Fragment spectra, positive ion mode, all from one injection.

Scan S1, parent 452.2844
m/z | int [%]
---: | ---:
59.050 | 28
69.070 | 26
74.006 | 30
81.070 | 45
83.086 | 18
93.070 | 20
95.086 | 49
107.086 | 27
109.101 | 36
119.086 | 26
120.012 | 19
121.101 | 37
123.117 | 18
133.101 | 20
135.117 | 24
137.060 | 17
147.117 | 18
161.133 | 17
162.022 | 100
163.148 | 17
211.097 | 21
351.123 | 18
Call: Ion formula probably C25H42NO4S+. This scan alone may not settle the call. It comes off at 5.4 min.
Candidates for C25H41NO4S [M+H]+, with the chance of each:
33% CC(=O)NC(CS(=O)CC=C(C)CCC=C(C)CCC=C(C)CCC=C(C)C)C(=O)O
67% something else

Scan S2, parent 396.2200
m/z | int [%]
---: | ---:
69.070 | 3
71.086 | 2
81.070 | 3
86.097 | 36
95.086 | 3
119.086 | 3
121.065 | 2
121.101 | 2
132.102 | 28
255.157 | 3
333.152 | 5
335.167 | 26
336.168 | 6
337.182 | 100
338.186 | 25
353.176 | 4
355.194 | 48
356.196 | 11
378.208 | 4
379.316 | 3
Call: Fragments with one fitting formula: 86.097 C5H12N+. Tentative formulas, best first: C21H34NO4S+, score 0.76. Top candidate: [M+H]+ of C21H33NO4S. It comes off at 5.4 min.

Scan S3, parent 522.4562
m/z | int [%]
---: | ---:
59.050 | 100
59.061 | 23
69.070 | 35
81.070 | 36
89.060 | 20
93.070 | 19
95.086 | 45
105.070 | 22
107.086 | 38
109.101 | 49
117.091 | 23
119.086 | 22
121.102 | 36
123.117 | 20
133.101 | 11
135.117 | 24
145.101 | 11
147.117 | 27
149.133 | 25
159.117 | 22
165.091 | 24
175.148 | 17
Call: Fragments with one fitting formula: 109.101 C8H13+, 107.086 C8H11+, 95.086 C7H11+, 81.070 C6H9+, 59.050 C3H7O+. It comes off at 5.5 min.

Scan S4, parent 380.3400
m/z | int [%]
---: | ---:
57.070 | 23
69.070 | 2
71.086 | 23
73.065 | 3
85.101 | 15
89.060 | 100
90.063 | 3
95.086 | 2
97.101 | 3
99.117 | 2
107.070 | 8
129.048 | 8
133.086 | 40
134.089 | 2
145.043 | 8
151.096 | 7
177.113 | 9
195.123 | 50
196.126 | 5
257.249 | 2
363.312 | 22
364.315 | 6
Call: Likely 3,6,9,12-Tetraoxatetracosan-1-ol, CCCCCCCCCCCCOCCOCCOCCOCCO or a close isomer (C20H42O5, [M+NH4]+). It comes off at 5.5 min.
Candidates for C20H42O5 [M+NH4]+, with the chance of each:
79% 3,6,9,12-Tetraoxatetracosan-1-ol, CCCCCCCCCCCCOCCOCCOCCOCCO
5% 2-[2-[2-[2-(5-methylundecoxy)ethoxy]ethoxy]ethoxy]ethanol, CCCCCCC(C)CCCCOCCOCCOCCOCCO
16% something else

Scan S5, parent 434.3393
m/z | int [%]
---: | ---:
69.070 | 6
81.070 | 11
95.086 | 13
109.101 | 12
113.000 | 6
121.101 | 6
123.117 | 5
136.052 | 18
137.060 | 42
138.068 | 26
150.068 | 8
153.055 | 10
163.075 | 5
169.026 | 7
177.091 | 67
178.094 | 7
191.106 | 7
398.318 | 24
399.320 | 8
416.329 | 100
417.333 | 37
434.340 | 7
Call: Precursor loses H2O to 416.329, 2 H2O to 398.318. Fragments with one fitting formula: 121.101 C9H13+, 109.101 C8H13+, 95.086 C7H11+, 81.070 C6H9+, 69.070 C5H9+. Tentative formulas, best first: C25H44N3O3+, score 0.64. Top candidate: [M+H]+ of C25H43N3O3. It comes off at 5.5 min.

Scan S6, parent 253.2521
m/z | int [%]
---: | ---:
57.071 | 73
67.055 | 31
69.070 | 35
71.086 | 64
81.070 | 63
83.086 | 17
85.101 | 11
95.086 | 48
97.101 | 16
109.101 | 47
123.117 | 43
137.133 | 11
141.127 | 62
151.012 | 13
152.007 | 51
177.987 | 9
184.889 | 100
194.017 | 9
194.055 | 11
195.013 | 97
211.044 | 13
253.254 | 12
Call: The ion is C17H33O+. This scan alone may not settle the call. It comes off at 5.5 min.

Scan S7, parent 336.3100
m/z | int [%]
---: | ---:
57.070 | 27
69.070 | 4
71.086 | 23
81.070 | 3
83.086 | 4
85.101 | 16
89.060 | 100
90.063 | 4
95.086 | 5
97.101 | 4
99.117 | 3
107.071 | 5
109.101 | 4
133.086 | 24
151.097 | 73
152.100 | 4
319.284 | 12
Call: Precursor loses NH3 to 319.284. Likely Triethylene Glycol Monododecyl Ether, CCCCCCCCCCCCOCCOCCOCCO or a close isomer (C18H38O4, [M+NH4]+). It comes off at 5.5 min.
Candidates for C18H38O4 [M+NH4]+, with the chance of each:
79% Triethylene Glycol Monododecyl Ether, CCCCCCCCCCCCOCCOCCOCCO
3% 2-[2-[2-(10-methylundecoxy)ethoxy]ethoxy]ethanol, CC(C)CCCCCCCCCOCCOCCOCCO
18% something else

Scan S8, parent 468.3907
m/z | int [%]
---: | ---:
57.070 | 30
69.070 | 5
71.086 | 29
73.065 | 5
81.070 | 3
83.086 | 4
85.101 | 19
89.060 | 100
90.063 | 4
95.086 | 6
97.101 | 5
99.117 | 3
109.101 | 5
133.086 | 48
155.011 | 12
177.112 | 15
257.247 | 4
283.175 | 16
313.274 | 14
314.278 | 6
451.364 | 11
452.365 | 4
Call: Precursor loses NH3 to 451.364. [M+NH4]+ of C24H50O7; a weak lead is Hexaethylene glycol monododecyl ether, CCCCCCCCCCCCOCCOCCOCCOCCOCCOCCO or something close to it. Likely class: Organooxygen compounds. It comes off at 5.5 min.
Candidates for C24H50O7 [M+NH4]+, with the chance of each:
55% Hexaethylene glycol monododecyl ether, CCCCCCCCCCCCOCCOCCOCCOCCOCCOCCO
45% something else

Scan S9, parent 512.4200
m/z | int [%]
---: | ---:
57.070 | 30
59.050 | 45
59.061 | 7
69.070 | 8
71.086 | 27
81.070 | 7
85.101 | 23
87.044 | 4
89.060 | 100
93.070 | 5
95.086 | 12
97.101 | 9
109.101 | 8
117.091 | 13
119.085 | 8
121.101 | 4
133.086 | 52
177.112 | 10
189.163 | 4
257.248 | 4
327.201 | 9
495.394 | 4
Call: Likely formula C26H54O8 ([M+NH4]+, ion C26H58NO8+). Likely class: Organooxygen compounds. It comes off at 5.5 min.
Candidates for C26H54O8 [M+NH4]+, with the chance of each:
47% Dodecylheptaglycol, CCCCCCCCCCCCOCCOCCOCCOCCOCCOCCOCCO
3% CCCCCCCCCCC(C)OCCOCCOCCOCCOCCOCCOCCO (in silico)
50% something else

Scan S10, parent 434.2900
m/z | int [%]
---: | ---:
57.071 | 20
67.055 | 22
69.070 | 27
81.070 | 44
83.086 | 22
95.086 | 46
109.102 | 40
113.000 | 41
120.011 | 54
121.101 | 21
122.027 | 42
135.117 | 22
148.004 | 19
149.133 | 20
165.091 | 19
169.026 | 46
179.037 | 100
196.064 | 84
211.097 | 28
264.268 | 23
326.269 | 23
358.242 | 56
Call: [M+H]+ of C22H43NO5S; a weak lead is CCCCCCCCCCCCCCCC(=O)NC(CSCC(O)CO)C(=O)O or something close to it. This scan alone may not settle the call. It comes off at 5.4 min.
Candidates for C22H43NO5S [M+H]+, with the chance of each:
52% CCCCCCCCCCCCCCCC(=O)NC(CSCC(O)CO)C(=O)O
3% CCCCCCCCCCCCCCCC(=O)NC(CSC(CO)CO)C(=O)O
45% something else

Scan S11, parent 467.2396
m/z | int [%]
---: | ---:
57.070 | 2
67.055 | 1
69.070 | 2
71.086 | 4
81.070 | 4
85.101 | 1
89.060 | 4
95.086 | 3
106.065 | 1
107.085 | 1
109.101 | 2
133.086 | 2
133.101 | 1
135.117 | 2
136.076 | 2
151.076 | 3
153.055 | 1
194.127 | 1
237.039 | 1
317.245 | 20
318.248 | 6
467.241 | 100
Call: Fragments with one fitting formula: 95.086 C7H11+, 89.060 C4H9O2+, 81.070 C6H9+, 71.086 C5H11+, 57.070 C4H9+. It comes off at 5.4 min.

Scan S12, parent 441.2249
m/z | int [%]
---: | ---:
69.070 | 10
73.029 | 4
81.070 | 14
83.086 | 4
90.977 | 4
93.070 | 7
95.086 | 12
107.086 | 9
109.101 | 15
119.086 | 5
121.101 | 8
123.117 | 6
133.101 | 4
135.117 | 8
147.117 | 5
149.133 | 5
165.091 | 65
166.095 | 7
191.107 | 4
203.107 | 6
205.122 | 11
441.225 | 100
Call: Ion formula probably C24H34NaO6+. It comes off at 5.3 min.

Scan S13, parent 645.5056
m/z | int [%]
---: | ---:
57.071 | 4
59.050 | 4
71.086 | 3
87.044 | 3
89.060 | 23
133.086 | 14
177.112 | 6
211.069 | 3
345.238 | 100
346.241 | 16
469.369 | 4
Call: Fragments with one fitting formula: 89.060 C4H9O2+. Tentative formulas, best first: C35H69N2O8+, score 0.46. It comes off at 5.4 min.

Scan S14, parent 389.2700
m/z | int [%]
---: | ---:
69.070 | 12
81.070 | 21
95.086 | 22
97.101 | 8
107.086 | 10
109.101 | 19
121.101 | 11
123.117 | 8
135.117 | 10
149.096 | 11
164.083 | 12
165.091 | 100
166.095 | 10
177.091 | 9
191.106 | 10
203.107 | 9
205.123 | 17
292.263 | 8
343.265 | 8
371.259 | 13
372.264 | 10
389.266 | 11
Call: Precursor loses H2O to 371.259. The ion is C24H37O4+. This scan alone may not settle the call. It comes off at 5.4 min.

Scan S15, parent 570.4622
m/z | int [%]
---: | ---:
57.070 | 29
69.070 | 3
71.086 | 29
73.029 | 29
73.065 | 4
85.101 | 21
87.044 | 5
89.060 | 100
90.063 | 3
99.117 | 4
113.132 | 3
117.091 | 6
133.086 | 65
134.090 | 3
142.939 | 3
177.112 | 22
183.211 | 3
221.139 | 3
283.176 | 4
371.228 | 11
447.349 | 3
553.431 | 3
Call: [M+NH4]+ of C29H60O9; a weak lead is CCCCCCCCCCCCCOCCOCCOCCOCCOCCOCCOCCOCCO or something close to it. It comes off at 5.5 min.
Candidates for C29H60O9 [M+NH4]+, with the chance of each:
53% CCCCCCCCCCCCCOCCOCCOCCOCCOCCOCCOCCOCCO
5% CC(C)CCCCCCCCCCOCCOCCOCCOCCOCCOCCOCCOCCO
4% CCCCCCCCCCCC(C)OCCOCCOCCOCCOCCOCCOCCOCCO
38% something else

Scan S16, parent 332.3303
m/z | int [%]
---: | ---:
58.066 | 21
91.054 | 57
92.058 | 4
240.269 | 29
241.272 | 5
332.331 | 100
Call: Likely Benzyl-dimethyl-tetradecylammonium, CCCCCCCCCCCCCC[N+](C)(C)Cc1ccccc1 or a close isomer (C23H42N, [M]+). It comes off at 5.4 min.
Candidates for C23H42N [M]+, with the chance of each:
82% Benzyl-dimethyl-tetradecylammonium, CCCCCCCCCCCCCC[N+](C)(C)Cc1ccccc1
18% something else

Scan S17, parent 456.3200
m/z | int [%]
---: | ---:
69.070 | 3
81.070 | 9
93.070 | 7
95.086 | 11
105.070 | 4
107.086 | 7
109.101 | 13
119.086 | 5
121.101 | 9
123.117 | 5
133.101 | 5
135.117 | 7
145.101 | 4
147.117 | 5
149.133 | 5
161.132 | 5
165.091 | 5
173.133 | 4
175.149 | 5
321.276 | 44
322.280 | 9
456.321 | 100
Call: Fragments with one fitting formula: 121.101 C9H13+, 109.101 C8H13+, 107.086 C8H11+, 95.086 C7H11+, 81.070 C6H9+. It comes off at 5.5 min.

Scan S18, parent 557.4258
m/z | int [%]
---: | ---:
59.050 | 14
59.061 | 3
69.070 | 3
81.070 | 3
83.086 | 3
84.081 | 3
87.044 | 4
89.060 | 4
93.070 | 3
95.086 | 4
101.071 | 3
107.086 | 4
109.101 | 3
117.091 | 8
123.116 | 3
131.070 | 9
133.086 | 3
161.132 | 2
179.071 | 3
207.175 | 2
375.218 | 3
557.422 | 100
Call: Fragments with one fitting formula: 107.086 C8H11+, 95.086 C7H11+, 89.060 C4H9O2+, 87.044 C4H7O2+, 59.050 C3H7O+. Tentative formulas, best first: C29H57N4O6+, score 0.09. It comes off at 5.5 min.

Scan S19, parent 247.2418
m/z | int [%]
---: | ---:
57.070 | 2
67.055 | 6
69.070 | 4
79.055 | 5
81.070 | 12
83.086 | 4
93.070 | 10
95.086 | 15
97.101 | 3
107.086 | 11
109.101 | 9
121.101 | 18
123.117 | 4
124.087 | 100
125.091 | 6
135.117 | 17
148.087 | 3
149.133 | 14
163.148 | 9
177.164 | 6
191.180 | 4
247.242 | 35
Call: The ion is C18H31+. It comes off at 5.4 min.

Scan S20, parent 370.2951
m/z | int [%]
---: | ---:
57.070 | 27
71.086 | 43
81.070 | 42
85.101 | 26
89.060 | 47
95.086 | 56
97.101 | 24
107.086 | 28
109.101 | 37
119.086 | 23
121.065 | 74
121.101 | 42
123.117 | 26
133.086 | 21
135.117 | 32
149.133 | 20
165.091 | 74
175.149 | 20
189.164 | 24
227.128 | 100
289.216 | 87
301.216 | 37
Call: Ion formula probably C21H40NO4+. It comes off at 5.5 min.

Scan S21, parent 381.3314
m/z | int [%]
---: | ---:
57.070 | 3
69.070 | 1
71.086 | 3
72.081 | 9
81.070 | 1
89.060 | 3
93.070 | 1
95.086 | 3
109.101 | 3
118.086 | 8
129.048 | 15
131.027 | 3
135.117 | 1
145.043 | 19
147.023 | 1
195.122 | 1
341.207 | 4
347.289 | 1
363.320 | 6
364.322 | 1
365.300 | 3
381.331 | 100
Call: Precursor loses H2O to 363.320. Fragments with one fitting formula: 118.086 C5H12NO2+, 95.086 C7H11+, 89.060 C4H9O2+, 72.081 C4H10N+, 71.086 C5H11+. It comes off at 5.4 min.

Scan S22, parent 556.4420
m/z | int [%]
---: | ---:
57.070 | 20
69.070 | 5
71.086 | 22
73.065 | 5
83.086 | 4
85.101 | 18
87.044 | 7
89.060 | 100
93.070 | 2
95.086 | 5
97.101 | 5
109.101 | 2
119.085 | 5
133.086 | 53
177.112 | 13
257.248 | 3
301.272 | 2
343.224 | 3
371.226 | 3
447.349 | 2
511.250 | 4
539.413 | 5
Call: Likely Octaethylene glycol monododecyl ether, CCCCCCCCCCCCOCCOCCOCCOCCOCCOCCOCCOCCO or a close isomer (C28H58O9, [M+NH4]+). It comes off at 5.5 min.
Candidates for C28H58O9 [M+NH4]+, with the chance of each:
73% Octaethylene glycol monododecyl ether, CCCCCCCCCCCCOCCOCCOCCOCCOCCOCCOCCOCCO
27% something else

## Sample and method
Sample origin: Mus musculus
Mass spectrometer: Q Exactive
Preparation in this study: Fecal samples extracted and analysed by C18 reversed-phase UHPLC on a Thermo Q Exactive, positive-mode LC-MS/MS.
Material: feces
Strain: C57BL/6N
Method: C18 RP UHPLC, Q Exactive, positive mode
Latitude and longitude as deposited: 42.06 N, 87.67 W
Time: day 4 of sleep disruption
Treatment: control (no sleep disruption)
Medium: high-fat diet
Title: ONR MouseStudy
